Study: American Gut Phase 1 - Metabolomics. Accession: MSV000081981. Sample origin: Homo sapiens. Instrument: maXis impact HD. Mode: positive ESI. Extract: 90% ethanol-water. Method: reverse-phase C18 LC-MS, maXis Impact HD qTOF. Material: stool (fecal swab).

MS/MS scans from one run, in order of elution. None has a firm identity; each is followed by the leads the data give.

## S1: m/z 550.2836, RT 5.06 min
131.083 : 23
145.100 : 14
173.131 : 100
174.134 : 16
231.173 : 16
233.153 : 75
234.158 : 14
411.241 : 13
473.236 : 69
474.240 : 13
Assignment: Tentative composition C25H44NO12+. A better scan would help confirm this. Confidence 0.88.
Peak assignments: 173.131 C13H17+; 231.173 C16H23O+; 233.153 C15H21O2+; 473.236 C23H37O10+

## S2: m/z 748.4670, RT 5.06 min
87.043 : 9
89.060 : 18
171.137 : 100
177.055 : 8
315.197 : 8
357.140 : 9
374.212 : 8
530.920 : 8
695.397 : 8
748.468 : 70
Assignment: Ion C34H70NO16+, likely [M+NH4]+ of C34H66O16; structure open. Likely class: Carboxylic acids and derivatives. A better scan would help confirm this. Confidence 0.90.
Peak assignments: 87.043 C4H7O2+; 89.060 C4H9O2+; 171.137 C10H19O2+; 177.055 C10H9O3+; 357.140 C13H25O11+; 374.212 C25H28NO2+; 748.468 precursor
Chance of each structure for C34H66O16 [M+NH4]+: CCCCCCCC(=O)OCCOCCOCCOCCOCCOCCOCCOCCOCCOCCOCCOCCOCC(=O)O (0.38); something else (0.62)

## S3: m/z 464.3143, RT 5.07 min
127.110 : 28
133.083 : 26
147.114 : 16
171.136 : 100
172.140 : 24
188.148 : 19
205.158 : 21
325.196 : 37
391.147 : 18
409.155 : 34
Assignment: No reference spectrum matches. Formula: undetermined.

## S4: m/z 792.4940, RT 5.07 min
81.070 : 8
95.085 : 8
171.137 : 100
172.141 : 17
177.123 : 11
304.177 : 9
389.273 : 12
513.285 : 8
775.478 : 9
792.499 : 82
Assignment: Ion C36H74NO17+, likely [M+NH4]+ of C36H70O17; structure open. Likely class: Carboxylic acids and derivatives. A better scan would help confirm this. Confidence 0.88.
Peak assignments: 81.070 C6H9+; 95.085 C7H11+; 171.137 C10H19O2+; 792.499 precursor

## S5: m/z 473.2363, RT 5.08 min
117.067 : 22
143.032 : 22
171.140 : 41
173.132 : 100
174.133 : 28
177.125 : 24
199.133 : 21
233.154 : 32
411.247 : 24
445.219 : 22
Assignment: Tentative composition C23H37O10+. A better scan would help confirm this. Much of the strong signal is not assigned to this ion.

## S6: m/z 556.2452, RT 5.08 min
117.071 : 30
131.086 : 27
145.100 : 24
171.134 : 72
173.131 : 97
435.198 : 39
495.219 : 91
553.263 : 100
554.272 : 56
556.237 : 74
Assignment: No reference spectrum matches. Formula: undetermined. Fragments with one fitting formula: 173.131 C13H17+, 145.100 C11H13+, 131.086 C10H11+.

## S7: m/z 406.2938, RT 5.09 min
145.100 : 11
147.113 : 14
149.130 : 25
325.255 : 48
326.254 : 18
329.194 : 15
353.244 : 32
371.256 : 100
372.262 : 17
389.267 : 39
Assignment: Ion formula C24H40NO4+; adduct and structure open. A better scan would help confirm this. Confidence 0.95.
Peak assignments: 145.100 C11H13+; 371.256 C24H35O3+; 389.267 C24H37O4+
Chance of each structure for C24H36O4 [M+NH4]+: 3,12-Diketocholanic acid, CC(CCC(=O)O)C1CCC2C3CCC4CC(=O)CCC4(C)C3CC(=O)C12C (0.19); 3,7-Diketocholanic acid, CC(CCC(=O)O)C1CCC2C3C(=O)CC4CC(=O)CCC4(C)C3CCC12C (0.06); 3,6-Diketocholanic acid, CC(CCC(=O)O)C1CCC2C3CC(=O)C4CC(=O)CCC4(C)C3CCC12C (0.03); something else (0.72)

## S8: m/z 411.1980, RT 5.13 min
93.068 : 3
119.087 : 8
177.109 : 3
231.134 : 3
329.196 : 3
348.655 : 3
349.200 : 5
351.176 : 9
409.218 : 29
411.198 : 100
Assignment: Ion formula C19H32NaO8+; adduct and structure open. A better scan would help confirm this.

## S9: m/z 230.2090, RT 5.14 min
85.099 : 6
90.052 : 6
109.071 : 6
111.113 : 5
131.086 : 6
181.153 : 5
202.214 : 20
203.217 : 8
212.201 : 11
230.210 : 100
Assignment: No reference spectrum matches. Formula: undetermined. Neutral losses: CO to 202.214.

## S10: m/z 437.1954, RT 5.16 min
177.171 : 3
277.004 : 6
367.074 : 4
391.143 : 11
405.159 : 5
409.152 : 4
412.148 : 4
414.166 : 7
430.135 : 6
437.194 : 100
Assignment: Tentative composition C24H30NaO6+. A better scan would help confirm this.

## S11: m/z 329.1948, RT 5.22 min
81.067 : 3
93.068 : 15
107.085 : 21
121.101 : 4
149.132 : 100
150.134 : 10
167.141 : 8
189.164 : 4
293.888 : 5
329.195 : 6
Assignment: Ion formula C17H29O6+; adduct and structure open. A better scan would help confirm this. Confidence 0.91.
Peak assignments: 107.085 C8H11+; 149.132 C11H17+; 329.195 precursor

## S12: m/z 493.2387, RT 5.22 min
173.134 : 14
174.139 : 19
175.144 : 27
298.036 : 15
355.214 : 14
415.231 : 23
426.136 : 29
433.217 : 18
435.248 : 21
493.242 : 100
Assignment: Tentative composition C24H38NaO9+. A better scan would help confirm this.

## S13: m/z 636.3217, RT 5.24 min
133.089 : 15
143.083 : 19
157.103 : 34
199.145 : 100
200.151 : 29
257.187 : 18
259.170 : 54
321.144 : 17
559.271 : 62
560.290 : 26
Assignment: Tentative composition C29H50NO14+. Another ion of the same compound would help confirm this.

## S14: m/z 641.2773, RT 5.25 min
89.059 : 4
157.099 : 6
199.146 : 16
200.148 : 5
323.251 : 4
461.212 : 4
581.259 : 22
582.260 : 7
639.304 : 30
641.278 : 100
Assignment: Tentative composition C29H46NaO14+.

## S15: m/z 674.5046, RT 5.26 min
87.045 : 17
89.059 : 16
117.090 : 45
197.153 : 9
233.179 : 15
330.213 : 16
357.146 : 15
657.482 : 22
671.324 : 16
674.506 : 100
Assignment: Tentative composition C33H72NO12+. A better scan would help confirm this.

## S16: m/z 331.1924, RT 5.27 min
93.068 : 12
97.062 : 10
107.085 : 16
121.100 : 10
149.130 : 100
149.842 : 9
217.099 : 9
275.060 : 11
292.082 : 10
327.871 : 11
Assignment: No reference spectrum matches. Formula: undetermined. Fragments with one fitting formula: 121.100 C9H13+, 107.085 C8H11+.

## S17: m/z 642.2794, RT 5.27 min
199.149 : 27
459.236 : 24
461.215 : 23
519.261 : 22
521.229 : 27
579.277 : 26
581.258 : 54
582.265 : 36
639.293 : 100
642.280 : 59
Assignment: Tentative composition C29H46NaO14+. The selected precursor is its M+1 isotope peak. Confidence 0.55.

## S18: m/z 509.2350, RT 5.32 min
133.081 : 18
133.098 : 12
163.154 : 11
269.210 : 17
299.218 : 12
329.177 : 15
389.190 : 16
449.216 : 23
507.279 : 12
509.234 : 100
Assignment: Tentative composition C24H38NaO10+. A better scan would help confirm this.

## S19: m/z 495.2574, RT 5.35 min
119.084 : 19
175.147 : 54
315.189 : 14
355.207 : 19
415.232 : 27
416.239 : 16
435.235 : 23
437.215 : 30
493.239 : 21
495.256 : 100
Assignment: Tentative composition C24H40NaO9+. A better scan would help confirm this. Confidence 0.80.
Peak assignments: 355.207 C17H32NaO6+; 415.232 C21H35O8+; 435.235 C22H36NaO7+; 495.256 precursor

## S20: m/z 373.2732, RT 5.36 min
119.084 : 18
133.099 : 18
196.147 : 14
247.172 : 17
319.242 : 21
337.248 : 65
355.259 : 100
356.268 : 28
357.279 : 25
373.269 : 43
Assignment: Ion formula C24H37O3+; adduct and structure open.

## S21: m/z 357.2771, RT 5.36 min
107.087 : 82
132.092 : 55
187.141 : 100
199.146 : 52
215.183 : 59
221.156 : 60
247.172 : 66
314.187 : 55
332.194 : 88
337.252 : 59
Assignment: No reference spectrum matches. Formula: undetermined.

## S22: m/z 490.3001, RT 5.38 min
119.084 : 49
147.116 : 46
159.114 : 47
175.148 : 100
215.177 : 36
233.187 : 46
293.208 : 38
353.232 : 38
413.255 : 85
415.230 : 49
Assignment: Tentative composition C24H44NO9+. A better scan would help confirm this. Much of the strong signal is not assigned to this ion.

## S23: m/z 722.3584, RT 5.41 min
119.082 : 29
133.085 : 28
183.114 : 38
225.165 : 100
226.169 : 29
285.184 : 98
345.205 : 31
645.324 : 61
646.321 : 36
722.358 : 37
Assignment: Tentative composition C33H56NO16+. Another ion of the same compound would help confirm this.

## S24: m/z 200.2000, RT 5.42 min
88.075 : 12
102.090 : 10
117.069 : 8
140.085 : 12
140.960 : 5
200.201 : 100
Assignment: Ion formula C12H26NO+; adduct and structure open. A better scan would help confirm this.

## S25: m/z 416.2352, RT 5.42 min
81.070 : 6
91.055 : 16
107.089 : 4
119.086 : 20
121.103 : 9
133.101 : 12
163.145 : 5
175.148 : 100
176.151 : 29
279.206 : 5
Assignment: Tentatively Cc1cc(C(C)(C)C)cc(C)c1CN1CCN(c2ccc(S(N)(=O)=O)cc2)CC1 (C23H33N3O2S, [M+H]+). Confidence 0.50.
Peak assignments: 81.070 C6H9+; 91.055 C7H7+; 119.086 C9H11+; 133.101 C10H13+; 175.148 C13H19+; 279.206 C16H27N2O2+
Chance of each structure for C23H33N3O2S [M+H]+: Cc1cc(C(C)(C)C)cc(C)c1CN1CCN(c2ccc(S(N)(=O)=O)cc2)CC1 (0.50); something else (0.50)

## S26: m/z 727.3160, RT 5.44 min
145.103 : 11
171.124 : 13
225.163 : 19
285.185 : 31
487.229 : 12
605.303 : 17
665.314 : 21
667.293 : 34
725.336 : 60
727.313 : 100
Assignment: Tentative composition C33H52NaO16+. A better scan would help confirm this. Confidence 0.71.
Peak assignments: 225.163 C17H21+; 285.185 C19H25O2+; 487.229 C25H36NaO8+; 605.303 C25H49O16+; 665.314 C32H50NaO13+; 667.293 C31H48NaO14+; 727.313 precursor

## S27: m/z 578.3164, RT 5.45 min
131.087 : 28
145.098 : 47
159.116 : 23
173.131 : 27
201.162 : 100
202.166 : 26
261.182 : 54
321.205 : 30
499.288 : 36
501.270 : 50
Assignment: Tentative composition C27H48NO12+. A better scan would help confirm this.

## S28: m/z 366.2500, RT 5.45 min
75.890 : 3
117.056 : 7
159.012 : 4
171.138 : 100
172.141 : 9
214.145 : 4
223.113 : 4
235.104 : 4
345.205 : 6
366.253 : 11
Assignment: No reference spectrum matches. Tentative formulas, best first: C17H36NO7+, score 0.14.

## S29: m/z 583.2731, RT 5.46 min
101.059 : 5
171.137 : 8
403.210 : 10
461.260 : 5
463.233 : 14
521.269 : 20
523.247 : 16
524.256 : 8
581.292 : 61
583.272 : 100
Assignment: Tentative composition C27H44NaO12+. A better scan would help confirm this.

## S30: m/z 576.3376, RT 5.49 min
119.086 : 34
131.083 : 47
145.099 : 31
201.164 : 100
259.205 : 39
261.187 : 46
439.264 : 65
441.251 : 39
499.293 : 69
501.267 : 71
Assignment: Tentative composition C28H50NO11+. Another ion of the same compound would help confirm this.

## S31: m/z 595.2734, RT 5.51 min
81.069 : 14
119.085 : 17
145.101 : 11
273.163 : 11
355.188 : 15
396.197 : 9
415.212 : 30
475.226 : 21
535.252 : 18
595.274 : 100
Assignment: Tentative composition C28H44NaO12+. A better scan would help confirm this.

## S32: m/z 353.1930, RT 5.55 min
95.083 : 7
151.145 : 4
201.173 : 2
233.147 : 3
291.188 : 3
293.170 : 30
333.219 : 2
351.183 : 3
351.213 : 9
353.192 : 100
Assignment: Ion formula C17H30NaO6+; adduct and structure open. A better scan would help confirm this. Confidence 0.90.
Peak assignments: 293.170 C15H26NaO4+; 353.192 precursor

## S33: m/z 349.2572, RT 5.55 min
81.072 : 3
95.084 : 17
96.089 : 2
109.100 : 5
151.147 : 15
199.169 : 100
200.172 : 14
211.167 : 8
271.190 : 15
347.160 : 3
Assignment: Likely 2-[2-[2-(2-hydroxyethoxy)ethoxy]ethoxy]ethyl decanoate, CCCCCCCCCC(=O)OCCOCCOCCOCCO (C18H36O6, [M+H]+). Likely class: Fatty Acyls. Confidence 0.71.
Peak assignments: 95.084 C7H11+; 109.100 C8H13+; 151.147 C11H19+; 199.169 C12H23O2+; 271.190 C15H27O4+
Chance of each structure for C18H36O6 [M+H]+: 2-[2-[2-(2-hydroxyethoxy)ethoxy]ethoxy]ethyl decanoate, CCCCCCCCCC(=O)OCCOCCOCCOCCO (0.71); something else (0.29)

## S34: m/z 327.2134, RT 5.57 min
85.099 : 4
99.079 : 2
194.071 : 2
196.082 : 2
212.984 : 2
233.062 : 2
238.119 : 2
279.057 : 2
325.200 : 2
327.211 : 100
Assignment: Ion formula C16H32NaO5+; adduct and structure open. Another ion of the same compound would help confirm this.
